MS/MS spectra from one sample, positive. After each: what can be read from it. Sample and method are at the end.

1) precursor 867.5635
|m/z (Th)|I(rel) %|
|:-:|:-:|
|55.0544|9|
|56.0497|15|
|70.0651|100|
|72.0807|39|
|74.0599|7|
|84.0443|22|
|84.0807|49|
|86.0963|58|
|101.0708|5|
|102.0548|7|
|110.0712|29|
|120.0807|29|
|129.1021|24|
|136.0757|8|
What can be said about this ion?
Small ions: 110.0712 C5H8N3+, 102.0548 C4H8NO2+, 101.0708 C4H9N2O+, 86.0963 C5H12N+, 84.0807 C5H10N+, 84.0443 C4H6NO+, 74.0599 C3H8NO+, 72.0807 C4H10N+, 70.0651 C4H8N+, 56.0497 C3H6N+, 55.0544 C4H7+. Often a marker: 110.0712 (histidine immonium), 86.0963 (leucine or isoleucine immonium), 84.0807 (lysine or pipecolate immonium); isomers are possible. Formula: undetermined. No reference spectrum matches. RT 309 s.

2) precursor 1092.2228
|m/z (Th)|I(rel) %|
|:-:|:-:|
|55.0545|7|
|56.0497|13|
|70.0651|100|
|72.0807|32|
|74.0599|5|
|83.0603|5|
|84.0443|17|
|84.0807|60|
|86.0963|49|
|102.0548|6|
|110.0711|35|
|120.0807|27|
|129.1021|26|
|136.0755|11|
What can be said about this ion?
Small ions: 110.0711 C5H8N3+, 102.0548 C4H8NO2+, 86.0963 C5H12N+, 84.0807 C5H10N+, 84.0443 C4H6NO+, 83.0603 C4H7N2+, 74.0599 C3H8NO+, 72.0807 C4H10N+, 70.0651 C4H8N+, 56.0497 C3H6N+, 55.0545 C4H7+. Often a marker: 110.0711 (histidine immonium), 86.0963 (leucine or isoleucine immonium), 84.0807 (lysine or pipecolate immonium); isomers are possible. Formula: undetermined. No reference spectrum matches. RT 309 s.

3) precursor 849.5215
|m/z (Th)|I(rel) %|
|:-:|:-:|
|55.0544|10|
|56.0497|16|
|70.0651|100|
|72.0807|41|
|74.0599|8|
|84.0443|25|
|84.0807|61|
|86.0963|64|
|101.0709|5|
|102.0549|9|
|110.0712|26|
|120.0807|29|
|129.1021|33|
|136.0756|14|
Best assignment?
Small ions: 110.0712 C5H8N3+, 102.0549 C4H8NO2+, 101.0709 C4H9N2O+, 86.0963 C5H12N+, 84.0807 C5H10N+, 84.0443 C4H6NO+, 74.0599 C3H8NO+, 72.0807 C4H10N+, 70.0651 C4H8N+, 56.0497 C3H6N+, 55.0544 C4H7+. Often a marker: 110.0712 (histidine immonium), 86.0963 (leucine or isoleucine immonium), 84.0807 (lysine or pipecolate immonium); isomers are possible. Formula: undetermined. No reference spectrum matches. RT 310 s.

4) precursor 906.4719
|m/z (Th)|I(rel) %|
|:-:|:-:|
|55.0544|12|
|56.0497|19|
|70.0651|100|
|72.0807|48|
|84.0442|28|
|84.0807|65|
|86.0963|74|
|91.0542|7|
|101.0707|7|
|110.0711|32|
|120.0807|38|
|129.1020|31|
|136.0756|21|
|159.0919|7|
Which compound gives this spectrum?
Small ions: 159.0919 C10H11N2+, 110.0711 C5H8N3+, 101.0707 C4H9N2O+, 91.0542 C7H7+, 86.0963 C5H12N+, 84.0807 C5H10N+, 84.0442 C4H6NO+, 72.0807 C4H10N+, 70.0651 C4H8N+, 56.0497 C3H6N+, 55.0544 C4H7+. Often a marker: 110.0711 (histidine immonium), 86.0963 (leucine or isoleucine immonium), 84.0807 (lysine or pipecolate immonium); isomers are possible. Formula: undetermined. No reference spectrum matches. RT 310 s.

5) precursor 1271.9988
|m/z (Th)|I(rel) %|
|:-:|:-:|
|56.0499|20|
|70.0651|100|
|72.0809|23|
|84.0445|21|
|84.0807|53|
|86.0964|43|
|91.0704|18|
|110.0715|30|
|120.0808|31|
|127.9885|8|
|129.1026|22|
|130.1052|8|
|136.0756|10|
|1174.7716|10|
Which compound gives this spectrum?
Small ions: 86.0964 C5H12N+, 84.0807 C5H10N+, 84.0445 C4H6NO+, 72.0809 C4H10N+, 70.0651 C4H8N+, 56.0499 C3H6N+. Often a marker: 86.0964 (leucine or isoleucine immonium), 84.0807 (lysine or pipecolate immonium), 84.0445 (glutamate or glutamine fragment); isomers are possible. Formula: undetermined. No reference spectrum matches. RT 310 s.

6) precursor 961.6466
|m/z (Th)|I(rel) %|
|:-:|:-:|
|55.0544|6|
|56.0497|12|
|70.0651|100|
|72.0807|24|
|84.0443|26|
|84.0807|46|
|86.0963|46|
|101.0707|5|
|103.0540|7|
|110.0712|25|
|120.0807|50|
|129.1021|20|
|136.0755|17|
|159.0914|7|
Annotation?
Small ions: 159.0914 C10H11N2+, 110.0712 C5H8N3+, 103.0540 C8H7+, 101.0707 C4H9N2O+, 86.0963 C5H12N+, 84.0807 C5H10N+, 84.0443 C4H6NO+, 72.0807 C4H10N+, 70.0651 C4H8N+, 56.0497 C3H6N+, 55.0544 C4H7+. Often a marker: 110.0712 (histidine immonium), 86.0963 (leucine or isoleucine immonium), 84.0807 (lysine or pipecolate immonium); isomers are possible. Formula: undetermined. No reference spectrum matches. RT 311 s.

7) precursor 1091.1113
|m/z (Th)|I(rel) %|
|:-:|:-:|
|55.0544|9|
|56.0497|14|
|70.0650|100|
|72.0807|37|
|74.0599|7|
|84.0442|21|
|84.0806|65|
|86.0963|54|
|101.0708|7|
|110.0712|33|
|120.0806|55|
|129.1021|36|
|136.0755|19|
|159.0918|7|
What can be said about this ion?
Small ions: 159.0918 C10H11N2+, 110.0712 C5H8N3+, 101.0708 C4H9N2O+, 86.0963 C5H12N+, 84.0806 C5H10N+, 84.0442 C4H6NO+, 74.0599 C3H8NO+, 72.0807 C4H10N+, 70.0650 C4H8N+, 56.0497 C3H6N+, 55.0544 C4H7+. Often a marker: 110.0712 (histidine immonium), 86.0963 (leucine or isoleucine immonium), 84.0806 (lysine or pipecolate immonium); isomers are possible. Formula: undetermined. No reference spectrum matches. RT 312 s.

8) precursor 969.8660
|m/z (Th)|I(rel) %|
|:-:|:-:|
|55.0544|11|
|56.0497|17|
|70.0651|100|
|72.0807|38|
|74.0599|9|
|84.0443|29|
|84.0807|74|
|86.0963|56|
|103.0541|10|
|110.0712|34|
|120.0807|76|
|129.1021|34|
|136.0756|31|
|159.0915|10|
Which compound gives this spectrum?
Small ions: 159.0915 C10H11N2+, 110.0712 C5H8N3+, 103.0541 C8H7+, 86.0963 C5H12N+, 84.0807 C5H10N+, 84.0443 C4H6NO+, 74.0599 C3H8NO+, 72.0807 C4H10N+, 70.0651 C4H8N+, 56.0497 C3H6N+, 55.0544 C4H7+. Often a marker: 110.0712 (histidine immonium), 86.0963 (leucine or isoleucine immonium), 84.0807 (lysine or pipecolate immonium); isomers are possible. Formula: undetermined. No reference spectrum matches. RT 312 s.

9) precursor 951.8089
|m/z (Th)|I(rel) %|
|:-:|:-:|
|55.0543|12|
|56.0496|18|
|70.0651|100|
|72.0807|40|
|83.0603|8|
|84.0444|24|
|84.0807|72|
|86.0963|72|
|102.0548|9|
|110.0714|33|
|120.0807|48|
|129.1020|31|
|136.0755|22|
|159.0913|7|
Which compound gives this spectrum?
Small ions: 159.0913 C10H11N2+, 110.0714 C5H8N3+, 102.0548 C4H8NO2+, 86.0963 C5H12N+, 84.0807 C5H10N+, 84.0444 C4H6NO+, 83.0603 C4H7N2+, 72.0807 C4H10N+, 70.0651 C4H8N+, 56.0496 C3H6N+, 55.0543 C4H7+. Often a marker: 110.0714 (histidine immonium), 86.0963 (leucine or isoleucine immonium), 84.0807 (lysine or pipecolate immonium); isomers are possible. Formula: undetermined. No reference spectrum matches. RT 313 s.

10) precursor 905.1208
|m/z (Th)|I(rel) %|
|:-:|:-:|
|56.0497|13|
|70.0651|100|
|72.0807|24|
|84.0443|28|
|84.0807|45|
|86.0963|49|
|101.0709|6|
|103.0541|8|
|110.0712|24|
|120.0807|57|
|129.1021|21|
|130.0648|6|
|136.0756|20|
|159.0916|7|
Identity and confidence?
Small ions: 159.0916 C10H11N2+, 130.0648 C9H8N+, 110.0712 C5H8N3+, 103.0541 C8H7+, 101.0709 C4H9N2O+, 86.0963 C5H12N+, 84.0807 C5H10N+, 84.0443 C4H6NO+, 72.0807 C4H10N+, 70.0651 C4H8N+, 56.0497 C3H6N+. Often a marker: 110.0712 (histidine immonium), 86.0963 (leucine or isoleucine immonium), 84.0807 (lysine or pipecolate immonium); isomers are possible. Formula: undetermined. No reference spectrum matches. RT 314 s.

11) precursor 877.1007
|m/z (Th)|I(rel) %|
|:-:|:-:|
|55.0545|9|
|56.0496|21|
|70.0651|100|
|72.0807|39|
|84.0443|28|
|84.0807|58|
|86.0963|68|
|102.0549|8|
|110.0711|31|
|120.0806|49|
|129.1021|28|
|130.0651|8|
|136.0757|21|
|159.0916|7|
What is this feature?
Small ions: 159.0916 C10H11N2+, 130.0651 C9H8N+, 110.0711 C5H8N3+, 102.0549 C4H8NO2+, 86.0963 C5H12N+, 84.0807 C5H10N+, 84.0443 C4H6NO+, 72.0807 C4H10N+, 70.0651 C4H8N+, 56.0496 C3H6N+, 55.0545 C4H7+. Often a marker: 110.0711 (histidine immonium), 86.0963 (leucine or isoleucine immonium), 84.0807 (lysine or pipecolate immonium); isomers are possible. Formula: undetermined. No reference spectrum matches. RT 314 s.

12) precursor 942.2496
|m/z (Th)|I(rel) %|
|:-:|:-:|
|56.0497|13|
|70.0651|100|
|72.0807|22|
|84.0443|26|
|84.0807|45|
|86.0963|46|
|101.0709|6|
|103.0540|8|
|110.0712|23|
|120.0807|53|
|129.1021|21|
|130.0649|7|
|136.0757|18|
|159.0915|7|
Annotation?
Small ions: 159.0915 C10H11N2+, 130.0649 C9H8N+, 110.0712 C5H8N3+, 103.0540 C8H7+, 101.0709 C4H9N2O+, 86.0963 C5H12N+, 84.0807 C5H10N+, 84.0443 C4H6NO+, 72.0807 C4H10N+, 70.0651 C4H8N+, 56.0497 C3H6N+. Often a marker: 110.0712 (histidine immonium), 86.0963 (leucine or isoleucine immonium), 84.0807 (lysine or pipecolate immonium); isomers are possible. Formula: undetermined. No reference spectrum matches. RT 315 s.

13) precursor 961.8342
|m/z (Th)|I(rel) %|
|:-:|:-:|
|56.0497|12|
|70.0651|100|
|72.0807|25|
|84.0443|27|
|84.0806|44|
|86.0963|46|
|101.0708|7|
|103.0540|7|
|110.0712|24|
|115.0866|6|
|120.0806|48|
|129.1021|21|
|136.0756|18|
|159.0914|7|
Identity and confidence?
Small ions: 159.0914 C10H11N2+, 115.0866 C5H11N2O+, 110.0712 C5H8N3+, 103.0540 C8H7+, 101.0708 C4H9N2O+, 86.0963 C5H12N+, 84.0806 C5H10N+, 84.0443 C4H6NO+, 72.0807 C4H10N+, 70.0651 C4H8N+, 56.0497 C3H6N+. Often a marker: 110.0712 (histidine immonium), 86.0963 (leucine or isoleucine immonium), 84.0806 (lysine or pipecolate immonium); isomers are possible. Formula: undetermined. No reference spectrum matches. RT 316 s.

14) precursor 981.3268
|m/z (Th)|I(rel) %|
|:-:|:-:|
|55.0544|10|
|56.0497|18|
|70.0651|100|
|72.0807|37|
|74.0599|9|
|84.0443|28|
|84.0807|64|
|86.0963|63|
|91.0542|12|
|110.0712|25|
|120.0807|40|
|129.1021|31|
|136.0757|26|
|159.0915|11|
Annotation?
Small ions: 159.0915 C10H11N2+, 110.0712 C5H8N3+, 91.0542 C7H7+, 86.0963 C5H12N+, 84.0807 C5H10N+, 84.0443 C4H6NO+, 74.0599 C3H8NO+, 72.0807 C4H10N+, 70.0651 C4H8N+, 56.0497 C3H6N+, 55.0544 C4H7+. Often a marker: 110.0712 (histidine immonium), 86.0963 (leucine or isoleucine immonium), 84.0807 (lysine or pipecolate immonium); isomers are possible. Formula: undetermined. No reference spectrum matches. RT 316 s.

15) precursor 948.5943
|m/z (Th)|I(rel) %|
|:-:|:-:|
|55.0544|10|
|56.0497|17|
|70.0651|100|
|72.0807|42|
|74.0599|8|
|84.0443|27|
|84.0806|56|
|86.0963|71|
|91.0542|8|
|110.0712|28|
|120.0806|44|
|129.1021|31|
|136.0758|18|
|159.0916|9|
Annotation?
Small ions: 159.0916 C10H11N2+, 110.0712 C5H8N3+, 91.0542 C7H7+, 86.0963 C5H12N+, 84.0806 C5H10N+, 84.0443 C4H6NO+, 74.0599 C3H8NO+, 72.0807 C4H10N+, 70.0651 C4H8N+, 56.0497 C3H6N+, 55.0544 C4H7+. Often a marker: 110.0712 (histidine immonium), 86.0963 (leucine or isoleucine immonium), 84.0806 (lysine or pipecolate immonium); isomers are possible. Formula: undetermined. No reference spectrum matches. RT 317 s.

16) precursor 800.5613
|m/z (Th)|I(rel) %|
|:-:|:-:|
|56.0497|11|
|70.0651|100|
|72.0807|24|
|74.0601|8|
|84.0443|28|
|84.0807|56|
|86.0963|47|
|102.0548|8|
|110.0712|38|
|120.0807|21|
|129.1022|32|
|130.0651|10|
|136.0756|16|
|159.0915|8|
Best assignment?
Small ions: 159.0915 C10H11N2+, 130.0651 C9H8N+, 110.0712 C5H8N3+, 102.0548 C4H8NO2+, 86.0963 C5H12N+, 84.0807 C5H10N+, 84.0443 C4H6NO+, 74.0601 C3H8NO+, 72.0807 C4H10N+, 70.0651 C4H8N+, 56.0497 C3H6N+. Often a marker: 110.0712 (histidine immonium), 86.0963 (leucine or isoleucine immonium), 84.0807 (lysine or pipecolate immonium); isomers are possible. Formula: undetermined. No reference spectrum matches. RT 317 s.

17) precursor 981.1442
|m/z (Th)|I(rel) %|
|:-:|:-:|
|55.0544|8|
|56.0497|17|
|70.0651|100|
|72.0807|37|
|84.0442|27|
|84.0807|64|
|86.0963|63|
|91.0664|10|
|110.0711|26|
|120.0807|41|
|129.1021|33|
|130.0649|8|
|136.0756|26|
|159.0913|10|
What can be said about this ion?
Small ions: 159.0913 C10H11N2+, 130.0649 C9H8N+, 110.0711 C5H8N3+, 86.0963 C5H12N+, 84.0807 C5H10N+, 84.0442 C4H6NO+, 72.0807 C4H10N+, 70.0651 C4H8N+, 56.0497 C3H6N+, 55.0544 C4H7+. Often a marker: 110.0711 (histidine immonium), 86.0963 (leucine or isoleucine immonium), 84.0807 (lysine or pipecolate immonium); isomers are possible. Formula: undetermined. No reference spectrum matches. RT 317 s.

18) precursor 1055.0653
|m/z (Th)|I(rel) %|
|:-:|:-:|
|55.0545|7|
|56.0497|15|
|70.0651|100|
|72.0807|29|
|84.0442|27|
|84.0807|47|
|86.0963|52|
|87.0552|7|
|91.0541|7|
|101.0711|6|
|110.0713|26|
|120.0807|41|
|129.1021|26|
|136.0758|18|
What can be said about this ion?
Small ions: 110.0713 C5H8N3+, 101.0711 C4H9N2O+, 91.0541 C7H7+, 87.0552 C3H7N2O+, 86.0963 C5H12N+, 84.0807 C5H10N+, 84.0442 C4H6NO+, 72.0807 C4H10N+, 70.0651 C4H8N+, 56.0497 C3H6N+, 55.0545 C4H7+. Often a marker: 110.0713 (histidine immonium), 86.0963 (leucine or isoleucine immonium), 84.0807 (lysine or pipecolate immonium); isomers are possible. Formula: undetermined. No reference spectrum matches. RT 318 s.

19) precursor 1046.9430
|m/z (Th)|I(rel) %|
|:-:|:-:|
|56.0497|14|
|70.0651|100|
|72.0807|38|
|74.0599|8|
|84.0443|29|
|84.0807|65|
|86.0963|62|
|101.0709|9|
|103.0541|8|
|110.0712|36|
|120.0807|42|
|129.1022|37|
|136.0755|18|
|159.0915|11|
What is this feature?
Small ions: 159.0915 C10H11N2+, 110.0712 C5H8N3+, 103.0541 C8H7+, 101.0709 C4H9N2O+, 86.0963 C5H12N+, 84.0807 C5H10N+, 84.0443 C4H6NO+, 74.0599 C3H8NO+, 72.0807 C4H10N+, 70.0651 C4H8N+, 56.0497 C3H6N+. Often a marker: 110.0712 (histidine immonium), 86.0963 (leucine or isoleucine immonium), 84.0807 (lysine or pipecolate immonium); isomers are possible. Formula: undetermined. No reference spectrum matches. RT 318 s.

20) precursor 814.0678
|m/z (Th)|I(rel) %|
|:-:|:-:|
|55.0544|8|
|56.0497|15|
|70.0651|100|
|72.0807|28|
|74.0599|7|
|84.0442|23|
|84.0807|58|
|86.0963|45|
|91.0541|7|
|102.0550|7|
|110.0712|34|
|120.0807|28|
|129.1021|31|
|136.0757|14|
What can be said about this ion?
Small ions: 110.0712 C5H8N3+, 102.0550 C4H8NO2+, 91.0541 C7H7+, 86.0963 C5H12N+, 84.0807 C5H10N+, 84.0442 C4H6NO+, 74.0599 C3H8NO+, 72.0807 C4H10N+, 70.0651 C4H8N+, 56.0497 C3H6N+, 55.0544 C4H7+. Often a marker: 110.0712 (histidine immonium), 86.0963 (leucine or isoleucine immonium), 84.0807 (lysine or pipecolate immonium); isomers are possible. Formula: undetermined. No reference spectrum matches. RT 320 s.

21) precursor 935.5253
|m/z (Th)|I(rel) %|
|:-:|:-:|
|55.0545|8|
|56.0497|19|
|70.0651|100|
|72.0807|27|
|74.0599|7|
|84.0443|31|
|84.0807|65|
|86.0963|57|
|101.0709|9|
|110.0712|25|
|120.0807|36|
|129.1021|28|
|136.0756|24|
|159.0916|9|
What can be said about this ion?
Small ions: 159.0916 C10H11N2+, 110.0712 C5H8N3+, 101.0709 C4H9N2O+, 86.0963 C5H12N+, 84.0807 C5H10N+, 84.0443 C4H6NO+, 74.0599 C3H8NO+, 72.0807 C4H10N+, 70.0651 C4H8N+, 56.0497 C3H6N+, 55.0545 C4H7+. Often a marker: 110.0712 (histidine immonium), 86.0963 (leucine or isoleucine immonium), 84.0807 (lysine or pipecolate immonium); isomers are possible. Formula: undetermined. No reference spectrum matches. RT 320 s.

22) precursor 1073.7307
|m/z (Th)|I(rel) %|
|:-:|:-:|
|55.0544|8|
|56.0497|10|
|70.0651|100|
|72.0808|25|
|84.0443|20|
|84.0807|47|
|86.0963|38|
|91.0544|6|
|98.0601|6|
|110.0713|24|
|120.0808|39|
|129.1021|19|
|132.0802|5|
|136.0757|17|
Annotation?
Small ions: 132.0802 C9H10N+, 110.0713 C5H8N3+, 98.0601 C5H8NO+, 91.0544 C7H7+, 86.0963 C5H12N+, 84.0807 C5H10N+, 84.0443 C4H6NO+, 72.0808 C4H10N+, 70.0651 C4H8N+, 56.0497 C3H6N+, 55.0544 C4H7+. Often a marker: 110.0713 (histidine immonium), 86.0963 (leucine or isoleucine immonium), 84.0807 (lysine or pipecolate immonium); isomers are possible. Formula: undetermined. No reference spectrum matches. RT 322 s.

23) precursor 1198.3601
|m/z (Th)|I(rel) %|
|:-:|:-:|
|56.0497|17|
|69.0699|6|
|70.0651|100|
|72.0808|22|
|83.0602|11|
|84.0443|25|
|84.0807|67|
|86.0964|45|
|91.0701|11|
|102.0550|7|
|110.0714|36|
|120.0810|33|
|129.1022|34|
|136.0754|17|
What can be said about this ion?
Small ions: 110.0714 C5H8N3+, 102.0550 C4H8NO2+, 86.0964 C5H12N+, 84.0807 C5H10N+, 84.0443 C4H6NO+, 83.0602 C4H7N2+, 72.0808 C4H10N+, 70.0651 C4H8N+, 69.0699 C5H9+, 56.0497 C3H6N+. Often a marker: 110.0714 (histidine immonium), 86.0964 (leucine or isoleucine immonium), 84.0807 (lysine or pipecolate immonium); isomers are possible. Formula: undetermined. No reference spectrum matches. RT 322 s.

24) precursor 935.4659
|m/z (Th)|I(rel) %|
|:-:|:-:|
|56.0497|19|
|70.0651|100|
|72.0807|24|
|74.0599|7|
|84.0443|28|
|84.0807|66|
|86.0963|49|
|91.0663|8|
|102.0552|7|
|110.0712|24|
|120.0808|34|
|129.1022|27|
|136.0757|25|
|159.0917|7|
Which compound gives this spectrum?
Small ions: 159.0917 C10H11N2+, 110.0712 C5H8N3+, 102.0552 C4H8NO2+, 86.0963 C5H12N+, 84.0807 C5H10N+, 84.0443 C4H6NO+, 74.0599 C3H8NO+, 72.0807 C4H10N+, 70.0651 C4H8N+, 56.0497 C3H6N+. Often a marker: 110.0712 (histidine immonium), 86.0963 (leucine or isoleucine immonium), 84.0807 (lysine or pipecolate immonium); isomers are possible. Formula: undetermined. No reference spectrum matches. RT 322 s.

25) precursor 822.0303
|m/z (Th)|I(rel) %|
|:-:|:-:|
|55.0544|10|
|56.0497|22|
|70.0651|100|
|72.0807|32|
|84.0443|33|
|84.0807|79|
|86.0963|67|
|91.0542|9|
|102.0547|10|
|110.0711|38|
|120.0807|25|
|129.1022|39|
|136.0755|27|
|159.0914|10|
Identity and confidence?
Small ions: 159.0914 C10H11N2+, 110.0711 C5H8N3+, 102.0547 C4H8NO2+, 91.0542 C7H7+, 86.0963 C5H12N+, 84.0807 C5H10N+, 84.0443 C4H6NO+, 72.0807 C4H10N+, 70.0651 C4H8N+, 56.0497 C3H6N+, 55.0544 C4H7+. Often a marker: 110.0711 (histidine immonium), 86.0963 (leucine or isoleucine immonium), 84.0807 (lysine or pipecolate immonium); isomers are possible. Formula: undetermined. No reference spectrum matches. RT 324 s.

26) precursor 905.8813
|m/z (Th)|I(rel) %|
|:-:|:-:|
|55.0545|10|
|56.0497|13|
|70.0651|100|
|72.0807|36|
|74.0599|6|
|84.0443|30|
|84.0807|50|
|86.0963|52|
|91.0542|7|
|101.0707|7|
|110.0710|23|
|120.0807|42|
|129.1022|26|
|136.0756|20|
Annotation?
Small ions: 110.0710 C5H8N3+, 101.0707 C4H9N2O+, 91.0542 C7H7+, 86.0963 C5H12N+, 84.0807 C5H10N+, 84.0443 C4H6NO+, 74.0599 C3H8NO+, 72.0807 C4H10N+, 70.0651 C4H8N+, 56.0497 C3H6N+, 55.0545 C4H7+. Often a marker: 110.0710 (histidine immonium), 86.0963 (leucine or isoleucine immonium), 84.0807 (lysine or pipecolate immonium); isomers are possible. Formula: undetermined. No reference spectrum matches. RT 325 s.

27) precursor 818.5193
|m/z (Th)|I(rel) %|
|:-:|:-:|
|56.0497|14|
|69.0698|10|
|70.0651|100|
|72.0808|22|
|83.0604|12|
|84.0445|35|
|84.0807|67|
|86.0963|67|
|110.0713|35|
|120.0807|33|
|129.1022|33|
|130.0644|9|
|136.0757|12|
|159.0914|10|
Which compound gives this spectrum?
Small ions: 159.0914 C10H11N2+, 130.0644 C9H8N+, 110.0713 C5H8N3+, 86.0963 C5H12N+, 84.0807 C5H10N+, 84.0445 C4H6NO+, 83.0604 C4H7N2+, 72.0808 C4H10N+, 70.0651 C4H8N+, 69.0698 C5H9+, 56.0497 C3H6N+. Often a marker: 110.0713 (histidine immonium), 86.0963 (leucine or isoleucine immonium), 84.0807 (lysine or pipecolate immonium); isomers are possible. Formula: undetermined. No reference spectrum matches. RT 325 s.

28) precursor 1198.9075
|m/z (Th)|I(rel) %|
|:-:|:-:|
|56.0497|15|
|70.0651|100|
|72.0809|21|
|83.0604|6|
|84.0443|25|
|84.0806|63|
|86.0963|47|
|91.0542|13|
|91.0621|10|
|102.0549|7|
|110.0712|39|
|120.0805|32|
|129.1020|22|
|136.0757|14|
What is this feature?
Small ions: 110.0712 C5H8N3+, 102.0549 C4H8NO2+, 91.0542 C7H7+, 86.0963 C5H12N+, 84.0806 C5H10N+, 84.0443 C4H6NO+, 83.0604 C4H7N2+, 72.0809 C4H10N+, 70.0651 C4H8N+, 56.0497 C3H6N+. Often a marker: 110.0712 (histidine immonium), 86.0963 (leucine or isoleucine immonium), 84.0806 (lysine or pipecolate immonium); isomers are possible. Formula: undetermined. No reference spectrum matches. RT 325 s.

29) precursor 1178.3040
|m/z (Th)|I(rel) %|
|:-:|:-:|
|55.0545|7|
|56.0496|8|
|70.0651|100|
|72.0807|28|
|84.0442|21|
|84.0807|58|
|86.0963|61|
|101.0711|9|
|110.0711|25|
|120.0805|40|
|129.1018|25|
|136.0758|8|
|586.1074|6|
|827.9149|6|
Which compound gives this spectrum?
Small ions: 110.0711 C5H8N3+, 101.0711 C4H9N2O+, 86.0963 C5H12N+, 84.0807 C5H10N+, 84.0442 C4H6NO+, 72.0807 C4H10N+, 70.0651 C4H8N+, 56.0496 C3H6N+, 55.0545 C4H7+. Often a marker: 110.0711 (histidine immonium), 86.0963 (leucine or isoleucine immonium), 84.0807 (lysine or pipecolate immonium); isomers are possible. Formula: undetermined. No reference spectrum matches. RT 326 s.

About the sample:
Organism or sample type: Mus musculus
MS platform: Q Exactive
Sample: material: liver; extract: 70% methanol
Dataset: BAAT knockout mouse metabolome
